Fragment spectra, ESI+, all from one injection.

Spectrum(spectrum="F1", precursor_mz=488.2613, x=[164.1070, 194.1174, 212.1287, 213.1247, 214.1281, 230.1391, 231.1421, 248.1493, 261.1607, 291.1716, 309.1826, 310.1844, 337.1775, 339.1562, 404.2200, 434.2291, 452.2406, 453.2419], ab=[0.09, 0.13, 0.40, 0.55, 0.08, 1.00, 0.13, 0.18, 0.14, 0.11, 0.38, 0.08, 0.07, 0.08, 0.22, 0.12, 0.29, 0.08], annotation=["C10H14NO+", "C11H16NO2+", "C11H18NO3+", "C10H17N2O3+", "", "C11H20NO4+", "", "C11H22NO5+", "C15H21N2O2+", "C16H23N2O3+", "C16H25N2O4+", "", "C17H25N2O5+", "C16H23N2O6+", "C21H30N3O5+ (loss of CH8O4)", "C22H32N3O6+ (loss of 3 H2O)", "C22H34N3O7+ (loss of 2 H2O)", ""])
Assignment: C22H38N3O9+; most likely C22H37N3O9 as [M+H]+. No structure assigned. Retention time: 1.3 min.
Ranked candidates for C22H37N3O9 [M+H]+: CC(C)CC(NCC(=O)C(O)C(O)C(O)CO)C(=O)N1CCCC1C(=O)N1CCCC1C(=O)O (in silico) 9%; CCC(C)C(NCC(=O)C(O)C(O)C(O)CO)C(=O)N1CCCC1C(=O)N1CCCC1C(=O)O (in silico) 5%; something else 86%

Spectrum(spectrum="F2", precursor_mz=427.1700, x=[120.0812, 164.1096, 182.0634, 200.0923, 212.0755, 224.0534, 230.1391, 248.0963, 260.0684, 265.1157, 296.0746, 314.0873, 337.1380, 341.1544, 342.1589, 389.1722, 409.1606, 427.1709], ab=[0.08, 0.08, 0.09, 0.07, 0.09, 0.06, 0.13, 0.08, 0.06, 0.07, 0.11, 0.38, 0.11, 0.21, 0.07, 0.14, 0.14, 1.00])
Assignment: Mass differences fit H2O to 409.1606. Low-mass fragments fit 120.0812 C8H10N+. No confident formula. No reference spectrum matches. Retention time: 1.5 min.

Spectrum(spectrum="F3", precursor_mz=373.1967, x=[99.0445, 116.0709, 127.0399, 138.0557, 150.0921, 152.0738, 164.1073, 166.1250, 180.0641, 194.1218, 212.1276, 216.1244, 230.1394, 231.1428, 307.1665, 308.1715, 326.2082, 355.1856], ab=[0.06, 0.11, 0.08, 0.07, 0.06, 0.10, 0.17, 0.07, 0.08, 0.07, 0.32, 0.07, 1.00, 0.08, 0.23, 0.06, 0.06, 0.11], annotation=["C5H7O2+", "C5H10NO2+", "C6H7O3+", "C7H8NO2+", "C9H12NO+", "", "C10H14NO+", "", "", "", "", "C10H18NO4+", "C11H20NO4+", "", "C16H23N2O4+ (loss of CH6O3)", "", "", ""])
Assignment: Best ion formula, uncertain: C17H29N2O7+. Another ion of the same compound would help confirm this. Retention time: 1.5 min.

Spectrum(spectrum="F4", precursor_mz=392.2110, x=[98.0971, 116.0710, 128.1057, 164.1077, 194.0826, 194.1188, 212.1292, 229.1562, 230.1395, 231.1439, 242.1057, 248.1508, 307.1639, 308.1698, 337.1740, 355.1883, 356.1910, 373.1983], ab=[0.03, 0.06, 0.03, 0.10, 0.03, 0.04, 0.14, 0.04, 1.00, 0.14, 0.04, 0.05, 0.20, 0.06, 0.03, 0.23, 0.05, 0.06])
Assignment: Low-mass fragments fit 164.1077 C10H14NO+, 116.0710 C5H10NO2+. Formula candidates: C18H34NO6S+ (58% of fragment height). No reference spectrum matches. Retention time: 1.8 min.

Spectrum(spectrum="F5", precursor_mz=488.2605, x=[194.1197, 212.1282, 213.1251, 214.1273, 230.1394, 231.1442, 248.1476, 261.1602, 291.1703, 309.1814, 310.1827, 339.1563, 404.2157, 405.2209, 434.2306, 452.2382, 453.2437, 473.2162], ab=[0.12, 0.37, 0.69, 0.10, 1.00, 0.16, 0.14, 0.19, 0.12, 0.45, 0.09, 0.16, 0.26, 0.10, 0.14, 0.40, 0.09, 0.09], annotation=["", "C11H18NO3+", "", "", "C11H20NO4+", "", "", "C15H21N2O2+", "C16H23N2O3+", "C16H25N2O4+", "", "C16H23N2O6+", "C18H32N2O8+•", "", "C22H32N3O6+ (loss of 3 H2O)", "", "", ""])
Assignment: C22H38N3O9+; most likely C22H37N3O9 as [M+H]+. No structure assigned. Retention time: 1.8 min.
Ranked candidates for C22H37N3O9 [M+H]+: CC(C)CC(NCC(=O)C(O)C(O)C(O)CO)C(=O)N1CCCC1C(=O)N1CCCC1C(=O)O (in silico) 9%; CCC(C)C(NCC(=O)C(O)C(O)C(O)CO)C(=O)N1CCCC1C(=O)N1CCCC1C(=O)O (in silico) 5%; something else 86%

Spectrum(spectrum="F6", precursor_mz=387.1770, x=[86.0978, 97.0285, 132.1031, 144.1032, 162.0553, 164.0713, 164.1082, 192.0657, 193.0684, 197.1287, 209.1307, 210.0780, 210.1148, 212.1270, 230.1382, 243.1340, 244.1365, 321.1435], ab=[0.19, 0.24, 0.59, 0.15, 0.17, 0.33, 0.13, 1.00, 0.14, 0.50, 0.11, 0.09, 0.13, 0.09, 0.25, 0.57, 0.09, 0.18], annotation=["", "C5H5O2+", "C6H14NO2+", "C7H14NO2+", "C9H8NO2+", "C9H10NO2+", "C10H14NO+", "C10H10NO3+", "", "C10H17N2O2+", "", "", "C14H14N2+•", "", "", "C11H19N2O4+", "", ""])
Assignment: Best ion formula, uncertain: C17H27N2O8+. Retention time: 1.8 min.

Spectrum(spectrum="F7", precursor_mz=495.2192, x=[132.1013, 136.0764, 174.0745, 189.1236, 221.1285, 234.0970, 251.1401, 267.1338, 268.1374, 277.1191, 297.1477, 315.1562, 319.1116, 332.1611, 333.1627, 346.1120, 459.1934, 476.2056], ab=[0.07, 0.08, 0.15, 0.08, 0.25, 0.08, 0.09, 1.00, 0.13, 0.07, 0.07, 0.23, 0.08, 0.18, 0.08, 0.07, 0.09, 0.07], annotation=["C6H14NO2+", "C8H10NO+", "", "C8H17N2O3+", "C12H17N2O2+", "C9H16NO6+", "C13H19N2O3+", "C13H19N2O4+", "", "", "", "C14H23N2O6+", "", "", "", "", "", ""])
Assignment: C20H35N2O12+; most likely C20H34N2O12 as [M+H]+. No structure assigned. Retention time: 2.7 min.

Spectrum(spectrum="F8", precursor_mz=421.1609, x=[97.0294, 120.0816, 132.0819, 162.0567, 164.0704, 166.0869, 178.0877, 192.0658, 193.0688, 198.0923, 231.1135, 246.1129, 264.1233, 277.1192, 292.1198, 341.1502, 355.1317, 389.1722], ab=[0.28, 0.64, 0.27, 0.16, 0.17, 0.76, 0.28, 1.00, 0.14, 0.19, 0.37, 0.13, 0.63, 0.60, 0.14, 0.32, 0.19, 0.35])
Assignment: Low-mass fragments fit 166.0869 C9H12NO2+, 120.0816 C8H10N+. No confident formula. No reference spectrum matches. Retention time: 2.7 min.

Spectrum(spectrum="F9", precursor_mz=303.1350, x=[181.0774, 182.0819, 195.0925, 196.0960, 197.0721, 206.0840, 207.0925, 208.0986, 211.0892, 221.1102, 224.0953, 225.1021, 249.1028, 267.1105, 283.1076, 285.1247, 286.1288, 303.1346], ab=[0.02, 0.03, 1.00, 0.14, 0.02, 0.05, 0.11, 0.05, 0.03, 0.02, 0.05, 0.03, 0.02, 0.03, 0.03, 0.31, 0.06, 0.08], annotation=["", "", "C13H11N2+", "", "", "", "C14H11N2+ (loss of C2H8O4)", "", "", "", "", "", "", "", "", "C16H17N2O3+ (loss of H2O)", "", "precursor"])
Assignment: [M+H]+ of C16H18N2O4; best candidate, uncertain: Aspergillspin B, OCC(O)C(O)CC(O)c1nccc2c1[nH]c1ccccc12. Likely class: Harmala alkaloids. Retention time: 2.8 min.
Ranked candidates for C16H18N2O4 [M+H]+: Aspergillspin B, OCC(O)C(O)CC(O)c1nccc2c1[nH]c1ccccc12 63%; something else 37%

Spectrum(spectrum="F10", precursor_mz=383.1820, x=[177.0668, 178.0787, 191.0819, 207.0771, 221.0931, 233.0912, 237.1212, 250.1463, 251.1009, 269.1161, 278.1383, 305.1510, 335.1555, 340.2274, 347.1587, 365.1714, 381.1635, 383.1829], ab=[0.09, 0.05, 0.15, 0.07, 0.05, 0.13, 0.05, 0.04, 0.10, 0.15, 0.04, 0.15, 0.04, 0.05, 0.07, 0.14, 0.04, 1.00], annotation=["C9H9N2O2+", "C14H10+•", "C10H11N2O2+", "C10H11N2O3+", "C11H13N2O3+", "", "", "C17H18N2+•", "", "", "", "C16H21N2O4+ (loss of C2H6O3)", "", "", "", "C18H25N2O6+ (loss of H2O)", "", "precursor"])
Assignment: Best ion formula, uncertain: C18H27N2O7+. Retention time: 3.1 min.

Spectrum(spectrum="F11", precursor_mz=433.1353, x=[84.0862, 97.0290, 99.0432, 109.0293, 127.0398, 128.0422, 145.0506, 159.1101, 201.0766, 201.1231, 230.1352, 272.1351, 285.1252, 356.1599, 372.1754, 373.1842, 431.1829, 431.2388], ab=[0.03, 0.06, 0.04, 0.03, 1.00, 0.07, 0.05, 0.05, 0.04, 0.03, 0.05, 0.03, 0.07, 0.03, 0.04, 0.03, 0.18, 0.05], annotation=["", "C5H5O2+", "", "", "C6H7O3+", "", "C6H9O4+", "", "", "", "", "", "", "", "", "", "", ""])
Assignment: Tentatively Licoagroside B, Cc1occc(=O)c1OC1OC(COC(=O)CC(C)(O)CC(=O)O)C(O)C(O)C1O or a related isomer (C18H24O12, [M+H]+). Retention time: 3.1 min.
Ranked candidates for C18H24O12 [M+H]+: Licoagroside B, Cc1occc(=O)c1OC1OC(COC(=O)CC(C)(O)CC(=O)O)C(O)C(O)C1O 22%; something else 78%

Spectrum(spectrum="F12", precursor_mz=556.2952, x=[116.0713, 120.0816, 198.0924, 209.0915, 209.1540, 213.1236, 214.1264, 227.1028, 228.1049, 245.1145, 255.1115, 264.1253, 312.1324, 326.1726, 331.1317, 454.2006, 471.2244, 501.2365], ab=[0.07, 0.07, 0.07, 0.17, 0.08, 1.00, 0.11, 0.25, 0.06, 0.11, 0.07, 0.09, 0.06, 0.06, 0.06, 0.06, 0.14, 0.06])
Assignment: Low-mass fragments fit 120.0816 C8H10N+, 116.0713 C5H10NO2+. No confident formula. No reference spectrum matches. Retention time: 3.1 min.

Spectrum(spectrum="F13", precursor_mz=279.1708, x=[69.0712, 86.0973, 87.0988, 117.0299, 120.0812, 121.0858, 123.0438, 145.0290, 146.0602, 147.0476, 162.0540, 164.0726, 165.0534, 166.0869, 167.0947, 178.0521, 202.0853, 203.0872], ab=[0.05, 1.00, 0.04, 0.02, 0.52, 0.06, 0.07, 0.02, 0.04, 0.03, 0.02, 0.02, 0.02, 0.15, 0.03, 0.02, 0.08, 0.04], annotation=["", "C5H12N+", "", "", "C8H10N+", "", "C7H7O2+", "", "C9H8NO+", "", "", "", "", "C9H12NO2+", "", "", "", ""])
Assignment: Tentatively H-Leu-Phe-OH, CC(C)CC(N)C(=O)NC(Cc1ccccc1)C(=O)O or a related isomer (C15H22N2O3, [M+H]+). Likely class: Carboxylic acids and derivatives. Retention time: 3.3 min.
Ranked candidates for C15H22N2O3 [M+H]+: H-Leu-Phe-OH, CC(C)CC(N)C(=O)NC(Cc1ccccc1)C(=O)O 51%; H-Ile-Phe, CCC(C)C(N)C(=O)NC(Cc1ccccc1)C(=O)O 6%; something else 43%

Spectrum(spectrum="F14", precursor_mz=301.1189, x=[167.0618, 185.0702, 195.0915, 211.0877, 212.0909, 213.0660, 219.0917, 222.0777, 235.0870, 236.0950, 237.1009, 239.0824, 247.0874, 265.0974, 283.1089, 284.1130, 285.1242, 301.1185], ab=[0.16, 0.39, 0.13, 0.70, 0.11, 0.08, 0.09, 0.14, 0.18, 0.09, 0.15, 0.35, 0.19, 0.14, 1.00, 0.11, 0.08, 0.13], annotation=["C11H7N2+", "", "C13H11N2+", "C13H11N2O+ (loss of C3H6O3)", "", "C12H9N2O2+ (loss of C4H8O2)", "C15H11N2+ (loss of CH6O4)", "C11H12NO4+ (loss of C5H5N)", "C15H11N2O+ (loss of CH6O3)", "", "C12H15NO4+•", "C14H11N2O2+ (loss of C2H6O2)", "C16H11N2O+ (loss of 3 H2O)", "C16H13N2O2+ (loss of 2 H2O)", "C16H15N2O3+ (loss of H2O)", "", "", "precursor"])
Assignment: [M+H]+ of C16H16N2O4; best candidate, uncertain: 3,4,5-trihydroxy-1-(9H-pyrido[3,4-b]indol-1-yl)pentan-1-one, O=C(CC(O)C(O)CO)c1nccc2c1[nH]c1ccccc12. Likely class: Harmala alkaloids. Retention time: 3.3 min.
Ranked candidates for C16H16N2O4 [M+H]+: 3,4,5-trihydroxy-1-(9H-pyrido[3,4-b]indol-1-yl)pentan-1-one, O=C(CC(O)C(O)CO)c1nccc2c1[nH]c1ccccc12 52%; something else 48%

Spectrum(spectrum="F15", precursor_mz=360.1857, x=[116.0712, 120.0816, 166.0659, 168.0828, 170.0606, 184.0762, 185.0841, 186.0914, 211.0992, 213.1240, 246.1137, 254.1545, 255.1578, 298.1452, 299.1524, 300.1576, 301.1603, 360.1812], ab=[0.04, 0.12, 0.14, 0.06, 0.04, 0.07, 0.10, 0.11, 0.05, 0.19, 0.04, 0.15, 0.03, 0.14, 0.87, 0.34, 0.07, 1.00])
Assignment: Low-mass fragments fit 120.0816 C8H10N+, 116.0712 C5H10NO2+. No confident formula. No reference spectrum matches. Retention time: 3.4 min.

Spectrum(spectrum="F16", precursor_mz=240.0696, x=[83.0131, 94.0663, 101.0079, 103.0214, 106.0652, 110.0593, 118.0651, 119.0699, 120.0819, 131.0174, 134.0972, 146.0612, 148.0786, 164.0716, 165.0728, 166.0707, 178.0884, 192.0666], ab=[0.13, 0.13, 0.11, 0.20, 0.12, 0.11, 0.39, 0.12, 1.00, 0.26, 0.13, 0.29, 0.13, 0.92, 0.08, 0.08, 0.13, 0.11], annotation=["C4H3O2+", "C6H8N+", "", "C4H7OS+", "C7H8N+", "", "C8H8N+", "", "C8H10N+", "C5H7O2S+", "C9H12N+", "C9H8NO+ (loss of C2H6O2S)", "", "C9H10NO2+ (loss of C2H4OS)", "", "", "", "C10H10NO3+ (loss of CH4S)"])
Assignment: Best ion formula, uncertain: C11H14NO3S+. Retention time: 3.7 min.
Ranked candidates for C11H13NO3S [M+H]+: CSCCC1C(=O)OCc2ccc(C=O)n21 10%; something else 90%

Spectrum(spectrum="F17", precursor_mz=350.1750, x=[103.0551, 105.0701, 130.0662, 137.0418, 149.0650, 168.0819, 186.0912, 198.0926, 199.0936, 254.1304, 288.1379, 289.1467, 290.1502, 291.1544, 350.1763], ab=[0.04, 0.38, 0.11, 0.03, 0.03, 0.02, 0.02, 0.40, 0.04, 0.02, 0.14, 0.66, 0.21, 0.05, 1.00], annotation=["C8H7+", "C8H9+", "C9H8N+ indolylmethyl (quinolinium)", "", "", "", "", "C13H12NO+", "", "", "", "C20H19NO+•", "", "", "precursor"])
Assignment: Likely CCC1(CC(=O)O)OCC(Cc2ccccc2)c2c1[nH]c1ccccc21 (C22H23NO3, [M+H]+). Retention time: 3.8 min.
Ranked candidates for C22H23NO3 [M+H]+: CCC1(CC(=O)O)OCC(Cc2ccccc2)c2c1[nH]c1ccccc21 82%; something else 18%

Spectrum(spectrum="F18", precursor_mz=608.3857, x=[89.0601, 133.0858, 145.0298, 177.0553, 177.1122, 178.0577, 181.0495, 207.0658, 291.0754, 309.0864, 382.1278, 428.1416, 445.1641, 446.1500, 448.1553, 592.2157, 593.2220, 606.2642], ab=[0.15, 0.30, 0.10, 1.00, 0.13, 0.13, 0.11, 0.15, 0.07, 0.10, 0.07, 0.08, 0.11, 0.11, 0.07, 0.52, 0.13, 0.28], annotation=["C4H9O2+ (piece *CCOCCO)", "C6H13O3+ (piece *CCOCCOCCO)", "C9H5O2+", "C10H9O3+", "C8H17O4+ (piece *CCOCCOCCOCCO)", "", "C9H9O4+", "C11H11O4+", "", "", "", "", "", "", "", "", "", ""])
Assignment: Likely HO-PEG13-OH, OCCOCCOCCOCCOCCOCCOCCOCCOCCOCCOCCOCCOCCO (C26H54O14, [M+NH4]+). Likely class: Organooxygen compounds. A better scan would help confirm this. Retention time: 3.9 min.
Ranked candidates for C26H54O14 [M+NH4]+: HO-PEG13-OH, OCCOCCOCCOCCOCCOCCOCCOCCOCCOCCOCCOCCOCCO 79%; something else 21%

Spectrum(spectrum="F19", precursor_mz=471.1404, x=[246.0802, 247.0871, 248.0904, 263.0821, 264.0857, 265.0966, 281.0927, 282.0960, 291.0769, 292.0808, 293.0911, 309.0876, 310.0908, 311.0933, 393.1079, 394.1175, 453.1301, 471.1405], ab=[0.02, 0.38, 0.06, 0.40, 0.08, 0.09, 0.25, 0.06, 0.57, 0.14, 0.05, 1.00, 0.21, 0.02, 0.03, 0.03, 0.05, 0.04], annotation=["", "C16H11N2O+", "", "C16H11N2O2+", "", "", "C16H13N2O3+", "", "C17H11N2O3+", "", "", "C17H13N2O4+", "", "", "", "", "C23H21N2O8+ (loss of H2O)", "precursor"])
Assignment: C23H23N2O9+; most likely C23H22N2O9 as [M+H]+. No structure assigned. Retention time: 4.1 min.

Spectrum(spectrum="F20", precursor_mz=227.1760, x=[69.0716, 72.0460, 84.0811, 86.0975, 98.0975, 112.1131, 113.0334, 114.0440, 114.0916, 126.0937, 154.1599, 155.1618, 161.0977, 182.0859, 182.1555, 199.1796, 225.1393, 227.1760], ab=[0.05, 0.06, 0.03, 0.74, 0.09, 0.04, 0.07, 0.09, 0.45, 0.06, 1.00, 0.03, 0.04, 0.12, 0.21, 0.13, 0.05, 0.12], annotation=["", "", "", "C5H12N+", "C6H12N+", "C7H14N+", "", "", "C6H12NO+", "", "C10H20N+ (loss of C2H3NO2)", "", "", "", "C11H20NO+ (loss of CH3NO)", "", "", "precursor"])
Assignment: Best ion formula, uncertain: C12H23N2O2+. A better scan would help confirm this. Retention time: 4.3 min.
Ranked candidates for C12H22N2O2 [M+H]+: Cyclo(L-leucyl-leucyl), CC(C)CC1NC(=O)C(CC(C)C)NC1=O 6%; Cyclo-(Leu-Ile), CCC(C)C1N=C(O)C(CC(C)C)N=C1O 4%; something else 90%

Spectrum(spectrum="F21", precursor_mz=311.0814, x=[92.0504, 108.0450, 109.0479, 110.0604, 125.0582, 127.0512, 141.0534, 154.0614, 155.0691, 156.0118, 156.0772, 157.0139, 157.0802, 173.0588, 218.0236, 230.0807, 245.1037, 311.0814], ab=[0.17, 0.37, 0.02, 0.03, 0.03, 0.04, 0.04, 0.12, 0.09, 0.41, 1.00, 0.02, 0.06, 0.09, 0.09, 0.06, 0.12, 0.19], annotation=["C6H6N+ (piece *c1ccc(N)cc1)", "C6H6NO+", "", "", "", "", "", "C6H8N3O2+ (piece *Nc1cc(OC)nc(OC)n1)", "", "C6H6NO2S+ (piece *S(=O)(=O)c1ccc(N)cc1)", "C6H10N3O2+ (piece *Nc1cc(OC)nc(OC)n1)", "", "", "", "C6H8N3O4S+ (piece *S(=O)(=O)Nc1cc(OC)nc(OC)n1)", "", "C12H13N4O2+ (loss of H2O2S)", "precursor"])
Assignment: Likely Sulfadimethoxine, COc1cc(NS(=O)(=O)c2ccc(N)cc2)nc(OC)n1 (C12H14N4O4S, [M+H]+). Likely class: Benzene and substituted derivatives. Retention time: 4.3 min.
Ranked candidates for C12H14N4O4S [M+H]+: Sulfadimethoxine, COc1cc(NS(=O)(=O)c2ccc(N)cc2)nc(OC)n1 79%; sulphamoprine, COc1cc(OC)nc(NS(=O)(=O)c2ccc(N)cc2)n1 9%; Sulfadoxine, COc1ncnc(NS(=O)(=O)c2ccc(N)cc2)c1OC 5%; something else 7%

Spectrum(spectrum="F22", precursor_mz=416.1465, x=[227.0819, 229.0618, 237.0648, 255.0766, 263.0817, 279.0770, 281.0919, 282.0948, 291.0773, 292.0805, 299.1047, 309.0872, 310.0896, 326.1143, 327.0976, 328.1001, 398.1357, 416.1476], ab=[0.13, 0.06, 0.09, 0.12, 0.13, 0.07, 0.25, 0.05, 0.31, 0.05, 0.22, 1.00, 0.19, 0.06, 0.26, 0.05, 0.22, 0.07], annotation=["C13H11N2O2+", "C12H9N2O3+", "", "C14H11N2O3+", "C16H11N2O2+", "C16H11N2O3+", "", "", "C17H11N2O3+", "", "", "C17H13N2O4+", "", "C17H16N3O4+ (loss of C3H6O3)", "C17H15N2O5+ (loss of C3H7NO2)", "", "C20H20N3O6+ (loss of H2O)", "precursor"])
Assignment: C20H22N3O7+; most likely C20H21N3O7 as [M+H]+. No structure assigned. Retention time: 4.4 min.

Spectrum(spectrum="F23", precursor_mz=456.1234, x=[246.0779, 247.0862, 263.0825, 264.0882, 279.0780, 281.0927, 282.0959, 291.0765, 304.0848, 309.0873, 310.0913, 347.0910, 365.1040, 374.1147, 375.1194, 392.1246, 393.1286, 438.1133], ab=[0.08, 0.09, 1.00, 0.43, 0.11, 0.56, 0.10, 0.26, 0.10, 0.71, 0.13, 0.09, 0.08, 0.31, 0.16, 0.46, 0.13, 0.12], annotation=["", "", "C16H11N2O2+", "", "", "C16H13N2O3+", "", "C17H11N2O3+", "", "C17H13N2O4+", "", "", "C21H17O6+ (loss of CH5N3S)", "C21H16N3O4+ (loss of CH6O2S)", "", "C21H18N3O5+ (loss of CH4OS)", "", "C22H20N3O5S+ (loss of H2O)"])
Assignment: Best ion formula, uncertain: C22H22N3O6S+. Retention time: 4.5 min.

Spectrum(spectrum="F24", precursor_mz=424.1148, x=[206.0848, 207.0918, 235.0868, 247.0874, 263.0821, 264.0850, 265.0894, 281.0925, 282.0951, 291.0773, 292.0792, 309.0876, 310.0916, 354.1236, 364.1440, 406.1039, 408.1354, 424.1145], ab=[0.04, 0.02, 0.03, 0.01, 1.00, 0.19, 0.01, 0.29, 0.06, 0.09, 0.02, 0.23, 0.04, 0.05, 0.02, 0.03, 0.03, 0.07], annotation=["", "", "", "", "C16H11N2O2+", "", "", "C16H13N2O3+", "", "C17H11N2O3+", "", "C17H13N2O4+", "", "", "", "", "", "precursor"])
Assignment: C21H18N3O7+; most likely C21H17N3O7 as [M+H]+. No structure assigned. Retention time: 4.7 min.
Ranked candidates for C21H17N3O7 [M+H]+: O=C(O)CC(NC(=O)c1cc2c([nH]c3ccccc32)c(-c2ccc(CO)o2)n1)C(=O)O (in silico) 17%; something else 83%

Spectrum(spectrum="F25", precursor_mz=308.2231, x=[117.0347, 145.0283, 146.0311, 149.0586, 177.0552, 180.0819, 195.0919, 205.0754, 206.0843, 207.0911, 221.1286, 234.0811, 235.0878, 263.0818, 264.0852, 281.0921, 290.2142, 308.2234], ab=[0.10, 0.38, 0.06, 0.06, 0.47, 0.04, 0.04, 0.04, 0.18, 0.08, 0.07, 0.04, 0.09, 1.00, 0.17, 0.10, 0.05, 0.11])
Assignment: The ion is C18H30NO3+. A better scan would help confirm this. Much of the strong signal is not assigned to this ion. Retention time: 4.7 min.

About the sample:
Source given for the study: food fermentation metagenome
MS platform: maXis
Preparation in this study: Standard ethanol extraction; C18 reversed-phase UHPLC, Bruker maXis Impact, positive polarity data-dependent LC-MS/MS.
Material: Miso_fermented_soybean_paste
Extract: ethanol
Dose: 10 uL injection
Method: maXis Impact, C18 RP-UHPLC, positive mode LC-MS/MS
Food description: Organic Traditional Red Miso - Miso Master Organic - miso paste (very brown)
Dataset: GFOP - Food - Plate4 fermented
